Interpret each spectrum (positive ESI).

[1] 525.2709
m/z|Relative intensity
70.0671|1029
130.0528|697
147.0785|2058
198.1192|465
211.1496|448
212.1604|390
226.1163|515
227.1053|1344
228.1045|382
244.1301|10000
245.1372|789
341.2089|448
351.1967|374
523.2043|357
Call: Ion C23H37N6O8+, likely [M+H]+ of C23H36N6O8; structure open. Likely class: Polypeptides. It comes off at 2.2 min.
Possible structures for C23H36N6O8 [M+H]+ (probability): CC(C)CC(NC(=O)CNC(=O)C1CCC(=O)N1)C(=O)N1CCCC1C(=O)NC(CCC(N)=O)C(=O)O (in silico): 0.06 | CCC(C)C(NC(=O)CNC(=O)C1CCC(=O)N1)C(=O)N1CCCC1C(=O)NC(CCC(N)=O)C(=O)O (in silico): 0.04 | not listed: 0.90
Peak formulas, by exact mass: m/z 244.1301 C10H18N3O4+

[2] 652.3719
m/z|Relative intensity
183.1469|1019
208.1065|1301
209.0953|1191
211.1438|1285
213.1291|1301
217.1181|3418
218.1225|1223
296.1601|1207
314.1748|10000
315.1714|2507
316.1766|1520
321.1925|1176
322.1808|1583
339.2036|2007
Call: Ion C30H50N7O9+, likely [M+H]+ of C30H49N7O9; structure open. Likely class: Polypeptides. It comes off at 2.2 min.
Possible structures for C30H49N7O9 [M+H]+ (probability): CC(C)CC(NC(=O)C1CCCN1C(=O)C(N)CCC(N)=O)C(=O)N1CCCC1C(=O)N1CCCC1C(=O)NC(C(=O)O)C(C)O (in silico): 0.13 | not listed: 0.87
Peak formulas, by exact mass: m/z 209.0953 C15H13O+ | m/z 211.1438 C11H19N2O2+

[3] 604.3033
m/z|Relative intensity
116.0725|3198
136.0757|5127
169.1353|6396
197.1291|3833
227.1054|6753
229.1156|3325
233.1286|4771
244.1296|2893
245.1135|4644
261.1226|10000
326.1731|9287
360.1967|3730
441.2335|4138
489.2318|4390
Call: Ion C29H42N5O9+, likely [M+H]+ of C29H41N5O9; structure open. This scan alone may not settle the call. It comes off at 2.3 min.
Possible structures for C29H41N5O9 [M+H]+ (probability): beta-casochemotide-1, CC(C)C(NC(=O)C1CCCN1C(=O)C(N)Cc1ccc(O)cc1)C(=O)NC(CCC(=O)O)C(=O)N1CCCC1C(=O)O: 0.37 | not listed: 0.63
Peak formulas, by exact mass: m/z 116.0725 C5H10NO2+ | m/z 136.0757 C8H10NO+ | m/z 169.1353 C9H17N2O+ | m/z 197.1291 C10H17N2O2+ | m/z 227.1054 C15H15O2+ | m/z 233.1286 C13H17N2O2+ | m/z 244.1296 C10H18N3O4+ | m/z 245.1135 C10H17N2O5+ | m/z 261.1226 C14H17N2O3+ | m/z 489.2318 C24H33N4O7+

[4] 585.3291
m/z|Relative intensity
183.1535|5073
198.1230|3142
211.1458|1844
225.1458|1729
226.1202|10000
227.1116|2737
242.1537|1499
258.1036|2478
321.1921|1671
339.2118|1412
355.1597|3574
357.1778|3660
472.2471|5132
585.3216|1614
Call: Ion formula probably C26H45N6O9+. This scan alone may not settle the call. It comes off at 2.3 min.
Possible structures for C26H44N6O9 [M+H]+ (probability): CC(C)CC(N)C(=O)N1CCCC1C(=O)NC(CCC(N)=O)C(=O)NC(CCC(=O)O)C(=O)NC(C(=O)O)C(C)C (in silico): 0.07 | CC(C)CC(NC(=O)C(CCC(N)=O)NC(=O)C1CCCN1C(=O)C(N)C(C)C)C(=O)NC(CCC(=O)O)C(=O)O: 0.03 | not listed: 0.90
Peak formulas, by exact mass: m/z 198.1230 C9H16N3O2+ | m/z 242.1537 C16H20NO+ | m/z 357.1778 C15H25N4O6+ | m/z 472.2471 C25H34N3O6+ | m/z 585.3216 precursor

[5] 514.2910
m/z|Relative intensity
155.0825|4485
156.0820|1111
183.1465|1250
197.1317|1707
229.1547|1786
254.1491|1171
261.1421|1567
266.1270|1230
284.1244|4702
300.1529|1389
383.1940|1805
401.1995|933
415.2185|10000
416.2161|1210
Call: Ion C23H40N5O8+, likely [M+H]+ of C23H39N5O8; structure open. This scan alone may not settle the call. It comes off at 2.3 min.
Peak formulas, by exact mass: m/z 155.0825 C7H11N2O2+ | m/z 156.0820 C11H10N+ | m/z 197.1317 C15H17+ | m/z 229.1547 C11H21N2O3+ | m/z 254.1491 C12H20N3O3+ | m/z 261.1421 C11H21N2O5+ | m/z 284.1244 C12H18N3O5+ | m/z 401.1995 C17H29N4O7+ | m/z 415.2185 C18H31N4O7+ (C5H9NO lost)

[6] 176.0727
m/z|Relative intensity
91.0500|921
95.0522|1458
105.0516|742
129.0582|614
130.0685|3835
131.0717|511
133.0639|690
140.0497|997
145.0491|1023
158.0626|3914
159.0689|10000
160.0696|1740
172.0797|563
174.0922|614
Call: Ion formula probably C10H10NO2+. This scan alone may not settle the call. It comes off at 2.3 min.

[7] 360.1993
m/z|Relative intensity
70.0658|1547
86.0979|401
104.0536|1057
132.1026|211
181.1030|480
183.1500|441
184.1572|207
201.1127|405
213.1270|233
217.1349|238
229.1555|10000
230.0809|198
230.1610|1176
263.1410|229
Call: Ion formula probably C16H30N3O4S+. This scan alone may not settle the call. It comes off at 2.4 min.
Possible structures for C16H29N3O4S [M+H]+ (probability): Met-Pro-Ile, CCC(C)C(NC(=O)C1CCCN1C(=O)C(N)CCSC)C(=O)O: 0.17 | Met-Pro-Leu, CSCCC(N)C(=O)N1CCCC1C(=O)NC(CC(C)C)C(=O)O: 0.05 | not listed: 0.78
Peak formulas, by exact mass: m/z 70.0658 C4H8N+ | m/z 86.0979 C5H12N+ | m/z 104.0536 C4H10NS+ | m/z 183.1500 C10H19N2O+ | m/z 201.1127 C10H17O4+ | m/z 229.1555 C11H21N2O3+

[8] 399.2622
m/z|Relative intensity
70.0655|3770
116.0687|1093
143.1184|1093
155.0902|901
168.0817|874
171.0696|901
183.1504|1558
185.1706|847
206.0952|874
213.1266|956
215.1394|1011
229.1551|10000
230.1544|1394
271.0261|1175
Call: Ion formula probably C19H35N4O5+. It comes off at 2.4 min.
Possible structures for C19H34N4O5 [M+H]+ (probability): CCC(C)C(NC(=O)C1CCCN1C(=O)C(NC(=O)C(C)N)C(C)C)C(=O)O: 0.15 | not listed: 0.85
Peak formulas, by exact mass: m/z 70.0655 C4H8N+ | m/z 143.1184 C7H15N2O+ | m/z 168.0817 C12H10N+ | m/z 183.1504 C10H19N2O+ | m/z 206.0952 C15H12N+ | m/z 213.1266 C15H17O+ | m/z 215.1394 C10H19N2O3+ | m/z 229.1551 C11H21N2O3+

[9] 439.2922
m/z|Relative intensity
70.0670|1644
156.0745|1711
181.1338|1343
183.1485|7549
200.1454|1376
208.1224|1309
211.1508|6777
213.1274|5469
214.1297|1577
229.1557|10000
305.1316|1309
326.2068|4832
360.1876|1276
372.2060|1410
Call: Ion formula probably C22H39N4O5+. It comes off at 2.4 min.
Peak formulas, by exact mass: m/z 70.0670 C4H8N+ | m/z 181.1338 C10H17N2O+ | m/z 183.1485 C10H19N2O+ | m/z 200.1454 C14H18N+ | m/z 213.1274 C15H17O+ | m/z 229.1557 C11H21N2O3+ | m/z 326.2068 C16H28N3O4+

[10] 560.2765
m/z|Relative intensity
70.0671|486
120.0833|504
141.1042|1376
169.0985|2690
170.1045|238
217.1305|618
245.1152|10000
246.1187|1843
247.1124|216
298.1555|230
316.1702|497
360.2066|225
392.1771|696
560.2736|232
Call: Likely CC(N)C(=O)N1CCCC1C(=O)NC(Cc1ccccc1)C(=O)N1CCCC1C(=O)NC(CCC(=O)O)C(=O)O or a close isomer (C27H37N5O8, [M+H]+). It comes off at 2.4 min.
Possible structures for C27H37N5O8 [M+H]+ (probability): CC(N)C(=O)N1CCCC1C(=O)NC(Cc1ccccc1)C(=O)N1CCCC1C(=O)NC(CCC(=O)O)C(=O)O: 0.78 | not listed: 0.22
Peak formulas, by exact mass: m/z 169.0985 C8H13N2O2+ | m/z 217.1305 C8H17N4O3+ | m/z 560.2736 precursor

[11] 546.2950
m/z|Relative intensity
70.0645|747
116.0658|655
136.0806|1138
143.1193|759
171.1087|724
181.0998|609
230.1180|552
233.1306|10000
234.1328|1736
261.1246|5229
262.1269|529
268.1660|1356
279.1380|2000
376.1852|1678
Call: Tentatively CC(N)C(=O)NC(C(=O)N1CCCC1C(=O)NC(Cc1ccc(O)cc1)C(=O)N1CCCC1C(=O)O)C(C)C or a related isomer (C27H39N5O7, [M+H]+). It comes off at 2.4 min.
Possible structures for C27H39N5O7 [M+H]+ (probability): CC(N)C(=O)NC(C(=O)N1CCCC1C(=O)NC(Cc1ccc(O)cc1)C(=O)N1CCCC1C(=O)O)C(C)C: 0.60 | not listed: 0.40
Peak formulas, by exact mass: m/z 70.0645 C4H8N+ | m/z 143.1193 C7H15N2O+ | m/z 181.0998 C14H13+ | m/z 230.1180 C14H16NO2+ | m/z 268.1660 C13H22N3O3+ | m/z 279.1380 C19H19O2+

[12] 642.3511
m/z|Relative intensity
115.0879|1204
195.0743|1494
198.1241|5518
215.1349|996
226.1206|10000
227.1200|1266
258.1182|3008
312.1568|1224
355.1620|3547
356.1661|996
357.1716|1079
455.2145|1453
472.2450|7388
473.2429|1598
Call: Ion formula probably C28H48N7O10+. This scan alone may not settle the call. It comes off at 2.4 min.
Peak formulas, by exact mass: m/z 115.0879 C5H11N2O+ | m/z 198.1241 C9H16N3O2+ | m/z 227.1200 C14H15N2O+

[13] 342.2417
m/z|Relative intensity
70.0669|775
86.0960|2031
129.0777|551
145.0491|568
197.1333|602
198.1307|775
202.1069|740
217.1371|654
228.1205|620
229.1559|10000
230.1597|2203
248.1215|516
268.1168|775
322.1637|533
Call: Tentatively diprotin A, CCC(C)C(N)C(=O)N1CCCC1C(=O)NC(C(=O)O)C(C)CC or a related isomer (C17H31N3O4, [M+H]+). This scan alone may not settle the call. It comes off at 2.4 min.
Possible structures for C17H31N3O4 [M+H]+ (probability): diprotin A, CCC(C)C(N)C(=O)N1CCCC1C(=O)NC(C(=O)O)C(C)CC: 0.26 | Ile-Pro-Leu, CCC(C)C(N)C(=O)N1CCCC1C(=O)NC(CC(C)C)C(=O)O: 0.03 | Leu-Pro-Ile, CCC(C)C(NC(=O)C1CCCN1C(=O)C(N)CC(C)C)C(=O)O: 0.03 | not listed: 0.68
Peak formulas, by exact mass: m/z 70.0669 C4H8N+ | m/z 86.0960 C5H12N+ | m/z 145.0491 C6H9O4+ | m/z 197.1333 C15H17+ | m/z 202.1069 C9H16NO4+ | m/z 228.1205 C11H18NO4+

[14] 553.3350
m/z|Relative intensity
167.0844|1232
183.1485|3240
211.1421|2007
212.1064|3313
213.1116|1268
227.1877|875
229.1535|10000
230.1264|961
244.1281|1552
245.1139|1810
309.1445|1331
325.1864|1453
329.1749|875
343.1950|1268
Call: Ion C26H45N6O7+, likely [M+H]+ of C26H44N6O7; structure open. This scan alone may not settle the call. It comes off at 2.4 min.
Possible structures for C26H44N6O7 [M+H]+ (probability): CC(C)CC(N)C(=O)N1CCCC1C(=O)NC(C(=O)N1CCCC1C(=O)NC(CCC(N)=O)C(=O)O)C(C)C: 0.39 | CCC(C)C(N)C(=O)N1CCCC1C(=O)NC(C(=O)N1CCCC1C(=O)NC(CCC(N)=O)C(=O)O)C(C)C (in silico): 0.05 | not listed: 0.56
Peak formulas, by exact mass: m/z 167.0844 C13H11+ | m/z 183.1485 C10H19N2O+ | m/z 212.1064 C14H14NO+ | m/z 227.1877 C11H23N4O+ | m/z 229.1535 C11H21N2O3+ | m/z 244.1281 C10H18N3O4+ | m/z 309.1445 C15H21N2O5+

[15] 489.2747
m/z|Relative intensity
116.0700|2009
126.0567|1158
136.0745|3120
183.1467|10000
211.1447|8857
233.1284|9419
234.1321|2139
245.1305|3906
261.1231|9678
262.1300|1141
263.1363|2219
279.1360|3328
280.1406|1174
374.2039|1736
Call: Ion C25H37N4O6+, likely [M+H]+ of C25H36N4O6; structure open. This scan alone may not settle the call. It comes off at 2.5 min.
Possible structures for C25H36N4O6 [M+H]+ (probability): CC(C)CC(N)C(=O)N1CCCC1C(=O)NC(Cc1ccc(O)cc1)C(=O)N1CCCC1C(=O)O: 0.24 | CCC(C)C(N)C(=O)N1CCCC1C(=O)NC(Cc1ccc(O)cc1)C(=O)N1CCCC1C(=O)O (in silico): 0.04 | not listed: 0.72
Peak formulas, by exact mass: m/z 116.0700 C5H10NO2+ | m/z 126.0567 C6H8NO2+ | m/z 136.0745 C8H10NO+ | m/z 211.1447 C11H19N2O2+ | m/z 233.1284 C13H17N2O2+ | m/z 261.1231 C14H17N2O3+ | m/z 262.1300 C11H20NO6+ | m/z 374.2039 C20H28N3O4+

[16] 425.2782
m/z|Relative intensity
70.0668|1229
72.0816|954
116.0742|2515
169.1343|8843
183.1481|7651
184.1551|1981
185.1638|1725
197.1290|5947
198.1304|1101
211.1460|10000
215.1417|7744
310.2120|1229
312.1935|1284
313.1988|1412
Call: Ion C21H37N4O5+, likely [M+H]+ of C21H36N4O5; structure open. This scan alone may not settle the call. It comes off at 2.5 min.
Possible structures for C21H36N4O5 [M+H]+ (probability): CC(C)CC(N)C(=O)N1CCCC1C(=O)NC(C(=O)N1CCCC1C(=O)O)C(C)C (in silico): 0.12 | CCC(C)C(N)C(=O)N1CCCC1C(=O)NC(C(=O)N1CCCC1C(=O)O)C(C)C (in silico): 0.04 | not listed: 0.84
Peak formulas, by exact mass: m/z 70.0668 C4H8N+ | m/z 72.0816 C4H10N+ | m/z 169.1343 C9H17N2O+ | m/z 183.1481 C10H19N2O+ | m/z 185.1638 C10H21N2O+ | m/z 197.1290 C10H17N2O2+ | m/z 215.1417 C15H19O+ | m/z 310.2120 C16H28N3O3+

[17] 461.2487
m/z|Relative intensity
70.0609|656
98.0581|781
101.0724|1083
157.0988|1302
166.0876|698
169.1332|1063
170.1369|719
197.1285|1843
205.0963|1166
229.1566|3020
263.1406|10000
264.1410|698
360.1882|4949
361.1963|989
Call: Ion formula probably C20H37N4O6S+. This scan alone may not settle the call. It comes off at 2.5 min.
Possible structures for C20H36N4O6S [M+H]+ (probability): CCC(C)C(NC(=O)C1CCCN1C(=O)C(CCSC)NC(=O)C(N)C(C)O)C(=O)O (in silico): 0.07 | CSCCC(NC(=O)C(N)C(C)O)C(=O)N1CCCC1C(=O)NC(CC(C)C)C(=O)O (in silico): 0.03 | not listed: 0.90
Peak formulas, by exact mass: m/z 101.0724 C4H9N2O+ | m/z 157.0988 C7H13N2O2+ | m/z 169.1332 C9H17N2O+ | m/z 197.1285 C10H17N2O2+ | m/z 205.0963 C11H13N2O2+ | m/z 360.1882 C19H26N3O4+

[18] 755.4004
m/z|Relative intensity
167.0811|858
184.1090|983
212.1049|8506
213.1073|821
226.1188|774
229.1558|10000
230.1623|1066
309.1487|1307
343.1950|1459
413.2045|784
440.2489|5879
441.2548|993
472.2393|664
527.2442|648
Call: Ion C33H55N8O12+, likely [M+H]+ of C33H54N8O12; structure open. It comes off at 2.6 min.
Peak formulas, by exact mass: m/z 167.0811 C8H11N2O2+ | m/z 184.1090 C8H14N3O2+ | m/z 226.1188 C10H16N3O3+ | m/z 229.1558 C11H21N2O3+ | m/z 230.1623 C9H20N5O2+

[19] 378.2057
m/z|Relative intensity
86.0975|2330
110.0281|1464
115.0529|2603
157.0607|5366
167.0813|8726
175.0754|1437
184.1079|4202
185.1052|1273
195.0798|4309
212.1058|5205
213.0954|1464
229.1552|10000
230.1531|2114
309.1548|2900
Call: Ion formula probably C19H28N3O5+. This scan alone may not settle the call. It comes off at 2.6 min.
Peak formulas, by exact mass: m/z 86.0975 C5H12N+ | m/z 115.0529 C9H7+ | m/z 157.0607 C6H9N2O3+ | m/z 167.0813 C8H11N2O2+ | m/z 175.0754 C11H11O2+ | m/z 184.1079 C8H14N3O2+ | m/z 195.0798 C14H11O+ | m/z 212.1058 C14H14NO+ | m/z 229.1552 C11H21N2O3+ | m/z 230.1531 C15H20NO+

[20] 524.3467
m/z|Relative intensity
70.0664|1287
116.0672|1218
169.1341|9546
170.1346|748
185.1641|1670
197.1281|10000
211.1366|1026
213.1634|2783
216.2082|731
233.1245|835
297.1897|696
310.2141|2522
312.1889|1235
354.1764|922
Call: Tentatively CC(C)CC(NC(=O)C(N)C(C)C)C(=O)N1CCCC1C(=O)NC(C(=O)N1CCCC1C(=O)O)C(C)C or a related isomer (C26H45N5O6, [M+H]+). Likely class: Polypeptides. This scan alone may not settle the call. It comes off at 2.6 min.
Possible structures for C26H45N5O6 [M+H]+ (probability): CC(C)CC(NC(=O)C(N)C(C)C)C(=O)N1CCCC1C(=O)NC(C(=O)N1CCCC1C(=O)O)C(C)C: 0.54 | CCC(C)C(NC(=O)C(N)C(C)C)C(=O)N1CCCC1C(=O)NC(C(=O)N1CCCC1C(=O)O)C(C)C (in silico): 0.03 | not listed: 0.43
Peak formulas, by exact mass: m/z 70.0664 C4H8N+ | m/z 169.1341 C9H17N2O+ | m/z 185.1641 C10H21N2O+ | m/z 197.1281 C10H17N2O2+ | m/z 213.1634 C16H21+ | m/z 216.2082 C11H26N3O+ | m/z 233.1245 C8H17N4O4+ | m/z 310.2141 C16H28N3O3+ | m/z 354.1764 C15H24N5O5+

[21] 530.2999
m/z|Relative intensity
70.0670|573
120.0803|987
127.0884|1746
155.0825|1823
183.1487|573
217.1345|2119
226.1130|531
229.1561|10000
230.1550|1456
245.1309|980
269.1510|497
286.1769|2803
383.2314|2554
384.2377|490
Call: Tentatively CCC(C)C(NC(=O)C1CCCN1C(=O)CNC(=O)C1CCCN1C(=O)C(N)Cc1ccccc1)C(=O)O or a related isomer (C27H39N5O6, [M+H]+). It comes off at 2.7 min.
Possible structures for C27H39N5O6 [M+H]+ (probability): CCC(C)C(NC(=O)C1CCCN1C(=O)CNC(=O)C1CCCN1C(=O)C(N)Cc1ccccc1)C(=O)O: 0.36 | CC(C)CC(NC(=O)C1CCCN1C(=O)CNC(=O)C1CCCN1C(=O)C(N)Cc1ccccc1)C(=O)O (in silico): 0.08 | CCC(C)C(NC(=O)C1CCCN1C(=O)C(Cc1ccccc1)NC(=O)C1CCCN1C(=O)CN)C(=O)O: 0.04 | not listed: 0.52
Peak formulas, by exact mass: m/z 70.0670 C4H8N+ | m/z 120.0803 C8H10N+ | m/z 127.0884 C6H11N2O+ | m/z 155.0825 C7H11N2O2+ | m/z 183.1487 C10H19N2O+ | m/z 217.1345 C13H17N2O+ | m/z 226.1130 C5H16N5O5+ | m/z 230.1550 C15H20NO+

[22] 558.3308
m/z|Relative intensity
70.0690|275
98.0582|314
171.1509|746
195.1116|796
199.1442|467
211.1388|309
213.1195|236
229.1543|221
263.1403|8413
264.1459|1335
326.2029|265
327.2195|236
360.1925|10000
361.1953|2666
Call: Likely CC(C)C(N)C(=O)NC(C(=O)N1CCCC1C(=O)N1CCCC1C(=O)NC(Cc1ccccc1)C(=O)O)C(C)C or a close isomer (C29H43N5O6, [M+H]+). It comes off at 2.7 min.
Possible structures for C29H43N5O6 [M+H]+ (probability): CC(C)C(N)C(=O)NC(C(=O)N1CCCC1C(=O)N1CCCC1C(=O)NC(Cc1ccccc1)C(=O)O)C(C)C: 0.77 | not listed: 0.23
Peak formulas, by exact mass: m/z 171.1509 C9H19N2O+ | m/z 195.1116 C10H15N2O2+ | m/z 199.1442 C10H19N2O2+ | m/z 360.1925 C19H26N3O4+

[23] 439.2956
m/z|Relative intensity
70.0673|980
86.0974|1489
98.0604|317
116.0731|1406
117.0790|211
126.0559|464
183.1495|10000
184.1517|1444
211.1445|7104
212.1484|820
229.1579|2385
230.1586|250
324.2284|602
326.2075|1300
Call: Ion C22H39N4O5+, likely [M+H]+ of C22H38N4O5; structure open. This scan alone may not settle the call. It comes off at 2.7 min.
Possible structures for C22H38N4O5 [M+H]+ (probability): CCC(C)C(N)C(=O)N1CCCC1C(=O)NC(CC(C)C)C(=O)N1CCCC1C(=O)O (in silico): 0.05 | CC(C)CC(N)C(=O)N1CCCC1C(=O)NC(CC(C)C)C(=O)N1CCCC1C(=O)O (in silico): 0.04 | CCC(C)C(NC(=O)C1CCCN1C(=O)C(N)CC(C)C)C(=O)N1CCCC1C(=O)O (in silico): 0.03 | not listed: 0.88
Peak formulas, by exact mass: m/z 86.0974 C5H12N+ | m/z 126.0559 C6H8NO2+ | m/z 183.1495 C10H19N2O+ | m/z 211.1445 C11H19N2O2+ | m/z 229.1579 C16H21O+ | m/z 324.2284 C17H30N3O3+

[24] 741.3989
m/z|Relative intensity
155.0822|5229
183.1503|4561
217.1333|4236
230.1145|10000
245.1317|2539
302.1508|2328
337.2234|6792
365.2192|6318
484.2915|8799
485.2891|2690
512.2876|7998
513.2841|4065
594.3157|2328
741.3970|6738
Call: Tentatively CCC(C)C(NC(=O)C1CCCN1C(=O)CNC(=O)C1CCCN1C(=O)C(N)Cc1ccccc1)C(=O)N1CCCC1C(=O)NC(CC(N)=O)C(=O)O or a related isomer (C36H52N8O9, [M+H]+). It comes off at 2.7 min.
Possible structures for C36H52N8O9 [M+H]+ (probability): CCC(C)C(NC(=O)C1CCCN1C(=O)CNC(=O)C1CCCN1C(=O)C(N)Cc1ccccc1)C(=O)N1CCCC1C(=O)NC(CC(N)=O)C(=O)O: 0.62 | CC(C)CC(NC(=O)C1CCCN1C(=O)CNC(=O)C1CCCN1C(=O)C(N)Cc1ccccc1)C(=O)N1CCCC1C(=O)NC(CC(N)=O)C(=O)O (in silico): 0.03 | not listed: 0.35
Peak formulas, by exact mass: m/z 155.0822 C7H11N2O2+ | m/z 183.1503 C10H19N2O+ | m/z 217.1333 C13H17N2O+ | m/z 741.3970 precursor

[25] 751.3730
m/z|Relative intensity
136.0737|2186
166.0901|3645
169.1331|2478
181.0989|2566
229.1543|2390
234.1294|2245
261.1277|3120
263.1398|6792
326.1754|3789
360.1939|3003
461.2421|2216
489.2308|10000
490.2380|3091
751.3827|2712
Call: Tentatively CC(C)C(NC(=O)C1CCCN1C(=O)C(N)Cc1ccc(O)cc1)C(=O)NC(CCC(=O)O)C(=O)N1CCCC1C(=O)NC(Cc1ccccc1)C(=O)O or a related isomer (C38H50N6O10, [M+H]+). This scan alone may not settle the call. It comes off at 2.8 min.
Possible structures for C38H50N6O10 [M+H]+ (probability): CC(C)C(NC(=O)C1CCCN1C(=O)C(N)Cc1ccc(O)cc1)C(=O)NC(CCC(=O)O)C(=O)N1CCCC1C(=O)NC(Cc1ccccc1)C(=O)O: 0.54 | not listed: 0.46
Peak formulas, by exact mass: m/z 169.1331 C9H17N2O+ | m/z 181.0989 C9H13N2O2+ | m/z 229.1543 C11H21N2O3+ | m/z 234.1294 C17H16N+ | m/z 326.1754 C20H24NO3+

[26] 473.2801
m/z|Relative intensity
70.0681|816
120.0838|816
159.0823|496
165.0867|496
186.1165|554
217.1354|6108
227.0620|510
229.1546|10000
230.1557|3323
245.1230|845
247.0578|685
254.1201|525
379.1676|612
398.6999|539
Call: Ion C25H37N4O5+, likely [M+H]+ of C25H36N4O5; structure open. Likely class: Polypeptides. This scan alone may not settle the call. It comes off at 2.8 min.
Possible structures for C25H36N4O5 [M+H]+ (probability): CCC(C)C(NC(=O)C1CCCN1C(=O)C(Cc1ccccc1)NC(=O)C1CCCN1)C(=O)O (in silico): 0.15 | CC(C)CC(NC(=O)C1CCCN1C(=O)C(Cc1ccccc1)NC(=O)C1CCCN1)C(=O)O (in silico): 0.03 | not listed: 0.82
Peak formulas, by exact mass: m/z 159.0823 C11H11O+ | m/z 165.0867 C5H13N2O4+ | m/z 217.1354 C13H17N2O+ | m/z 229.1546 C11H21N2O3+ | m/z 245.1230 C9H17N4O4+ | m/z 247.0578 C13H11O5+ | m/z 254.1201 C16H16NO2+

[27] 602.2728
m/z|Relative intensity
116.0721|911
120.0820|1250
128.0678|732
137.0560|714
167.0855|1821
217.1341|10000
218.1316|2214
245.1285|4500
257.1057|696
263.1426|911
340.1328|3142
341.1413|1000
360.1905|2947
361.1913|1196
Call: Ion C29H40N5O7S+, likely [M+H]+ of C29H39N5O7S; structure open. This scan alone may not settle the call. It comes off at 3.0 min.
Possible structures for C29H39N5O7S [M+H]+ (probability): CSCCC(NC(=O)C1CCC(=O)N1)C(=O)N1CCCC1C(=O)NC(Cc1ccccc1)C(=O)N1CCCC1C(=O)O (in silico): 0.14 | not listed: 0.86
Peak formulas, by exact mass: m/z 116.0721 C5H10NO2+ | m/z 120.0820 C8H10N+ | m/z 137.0560 C3H9N2O4+ | m/z 217.1341 C13H17N2O+ | m/z 218.1316 C9H20N3OS+ | m/z 245.1285 C14H17N2O2+

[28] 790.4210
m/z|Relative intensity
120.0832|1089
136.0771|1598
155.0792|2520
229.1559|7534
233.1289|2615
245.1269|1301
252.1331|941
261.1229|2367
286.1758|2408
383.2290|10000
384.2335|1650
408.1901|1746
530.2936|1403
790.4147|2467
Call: Likely CCC(C)C(NC(=O)C1CCCN1C(=O)CNC(=O)C1CCCN1C(=O)C(Cc1ccccc1)NC(=O)C1CCCN1C(=O)C(N)Cc1ccc(O)cc1)C(=O)O or a close isomer (C41H55N7O9, [M+H]+). It comes off at 3.1 min.
Possible structures for C41H55N7O9 [M+H]+ (probability): CCC(C)C(NC(=O)C1CCCN1C(=O)CNC(=O)C1CCCN1C(=O)C(Cc1ccccc1)NC(=O)C1CCCN1C(=O)C(N)Cc1ccc(O)cc1)C(=O)O: 0.72 | not listed: 0.28
Peak formulas, by exact mass: m/z 136.0771 C8H10NO+ | m/z 233.1289 C13H17N2O2+ | m/z 261.1229 C14H17N2O3+ | m/z 790.4147 precursor

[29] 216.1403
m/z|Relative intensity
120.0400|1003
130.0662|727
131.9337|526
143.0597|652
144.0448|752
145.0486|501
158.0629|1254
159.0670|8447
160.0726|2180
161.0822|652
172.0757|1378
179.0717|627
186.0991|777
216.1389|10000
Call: Tentatively 4-pentyl-1H-quinolin-2-one, CCCCCc1cc(=O)[nH]c2ccccc12 or a related isomer (C14H17NO, [M+H]+). This scan alone may not settle the call. It comes off at 3.3 min.
Peak formulas, by exact mass: m/z 130.0662 C9H8N+ (C5H10O lost) | m/z 144.0448 C9H6NO+ (C5H12 lost) | m/z 172.0757 C11H10NO+ (C3H8 lost) | m/z 216.1389 precursor

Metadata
Organism: Pseudomonas aeruginosa
Instrument: microTOF LC
Extract: ethyl acetate/methanol
Strain: PA14
Genotype: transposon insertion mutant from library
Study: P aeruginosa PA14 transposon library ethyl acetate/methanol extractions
Tags: proteomics
